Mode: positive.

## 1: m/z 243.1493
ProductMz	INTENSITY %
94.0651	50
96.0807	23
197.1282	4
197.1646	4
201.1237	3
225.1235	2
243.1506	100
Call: Likely formula C15H18N2O ([M+H]+, ion C15H19N2O+). Confidence 0.76. Observed at 1.6 min.
Fragment ions: m/z 243.1506 C15H19N2O+ precursor | m/z 96.0807 C6H10N+ loss of C9H9NO | m/z 94.0651 C6H8N+ loss of C9H11NO

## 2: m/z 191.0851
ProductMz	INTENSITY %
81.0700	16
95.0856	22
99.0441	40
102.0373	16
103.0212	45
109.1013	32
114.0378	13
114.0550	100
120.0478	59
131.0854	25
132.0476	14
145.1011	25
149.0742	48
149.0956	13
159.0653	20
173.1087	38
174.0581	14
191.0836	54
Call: Ion formula probably C7H15N2O2S+. The call may need more than this one scan. Confidence 0.84. Observed at 3.8 min.
Chance of each structure for C7H14N2O2S [M+H]+: S-[2-(3-aminopropanoylamino)ethyl] ethanethioate, CC(=O)SCCNC(=O)CCN, p=27% | CC(=O)NCCC(=O)SCCN (in silico), p=3% | none of these, p=70%
Fragment ions: m/z 191.0836 C7H15N2O2S+ precursor | m/z 174.0581 C7H12NO2S+ loss of NH3 | m/z 149.0742 C5H13N2OS+ loss of C2H2O | m/z 132.0476 C5H10NOS+ loss of C2H5NO | m/z 120.0478 C4H10NOS+ loss of C3H5NO | m/z 114.0550 C5H8NO2+ loss of C2H7NS | m/z 114.0378 C5H8NS+ loss of C2H7NO2 | m/z 103.0212 C4H7OS+ loss of C3H8N2O | m/z 102.0373 C4H8NS+ loss of C3H7NO2 | m/z 99.0441 C5H7O2+ loss of C2H8N2S | m/z 95.0856 C7H11+ loss of H4N2O2S | m/z 81.0700 C6H9+ loss of CH6N2O2S

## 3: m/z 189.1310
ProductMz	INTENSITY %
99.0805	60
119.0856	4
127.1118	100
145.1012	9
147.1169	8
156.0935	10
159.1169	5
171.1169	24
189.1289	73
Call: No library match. Candidate ion formulas, none certain: C10H21OS+ (score 0.75, explains 44%). The first would be C10H20OS as [M+H]+. Assuming C10H21OS+: assigned ions: 127.1118 C8H15O+, 99.0805 C6H11O+. Observed at 4.3 min.

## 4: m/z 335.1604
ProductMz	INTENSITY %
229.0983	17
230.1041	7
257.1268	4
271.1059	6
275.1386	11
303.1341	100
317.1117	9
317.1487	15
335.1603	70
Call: Ion formula probably C17H23N2O5+. Confidence 0.52. Observed at 3.9 min.
Fragment ions: m/z 335.1603 C17H23N2O5+ precursor | m/z 317.1487 C17H21N2O4+ loss of H2O | m/z 303.1341 C16H19N2O4+ loss of CH4O | m/z 275.1386 C15H19N2O3+ loss of C2H4O2

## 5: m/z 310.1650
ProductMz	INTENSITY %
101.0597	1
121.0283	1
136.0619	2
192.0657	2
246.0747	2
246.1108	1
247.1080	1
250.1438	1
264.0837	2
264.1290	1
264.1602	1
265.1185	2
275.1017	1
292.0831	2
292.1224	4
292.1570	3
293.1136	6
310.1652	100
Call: Ion formula probably C16H24NO5+. Observed at 1.8 min.

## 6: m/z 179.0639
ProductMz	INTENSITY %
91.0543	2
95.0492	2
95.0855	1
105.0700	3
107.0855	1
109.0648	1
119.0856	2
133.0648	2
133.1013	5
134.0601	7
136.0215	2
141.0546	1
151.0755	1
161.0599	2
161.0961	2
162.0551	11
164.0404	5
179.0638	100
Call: Ion formula probably C9H11N2S+. The call may need more than this one scan. Observed at 4.5 min.

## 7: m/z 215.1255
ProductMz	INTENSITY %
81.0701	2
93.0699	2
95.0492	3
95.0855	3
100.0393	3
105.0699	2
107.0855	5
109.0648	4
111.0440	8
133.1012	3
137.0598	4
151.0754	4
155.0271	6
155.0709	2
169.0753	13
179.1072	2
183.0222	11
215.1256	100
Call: Ion formula C9H20NaO4+; adduct and structure open. Another ion of the same compound would help confirm this. Observed at 3.4 min.

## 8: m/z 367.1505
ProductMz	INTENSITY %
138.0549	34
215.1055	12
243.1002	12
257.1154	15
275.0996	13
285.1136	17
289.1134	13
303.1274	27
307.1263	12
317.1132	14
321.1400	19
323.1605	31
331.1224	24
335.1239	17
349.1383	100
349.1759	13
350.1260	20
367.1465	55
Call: Likely formula C17H22N2O7 ([M+H]+, ion C17H23N2O7+). This scan alone may not settle the call. Confidence 0.85. Observed at 3.6 min.
Fragment ions: m/z 367.1465 C17H23N2O7+ precursor | m/z 349.1383 C17H21N2O6+ loss of H2O | m/z 335.1239 C16H19N2O6+ loss of CH4O | m/z 323.1605 C16H23N2O5+ loss of CO2 | m/z 317.1132 C16H17N2O5+ loss of CH6O2 | m/z 275.0996 C11H17NO7+• | m/z 138.0549 C7H8NO2+

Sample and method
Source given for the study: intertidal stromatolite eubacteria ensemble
Acquired on: Q Exactive
Preparation in this study: Water filtered, solid-phase extracted (PPL), eluted with methanol; reverse-phase C18 LC-MS on Q Exactive, positive electrospray.
Site: S9
Method: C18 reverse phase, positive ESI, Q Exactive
Setting: marine water
Material: pool water (dissolved organic matter)
Study: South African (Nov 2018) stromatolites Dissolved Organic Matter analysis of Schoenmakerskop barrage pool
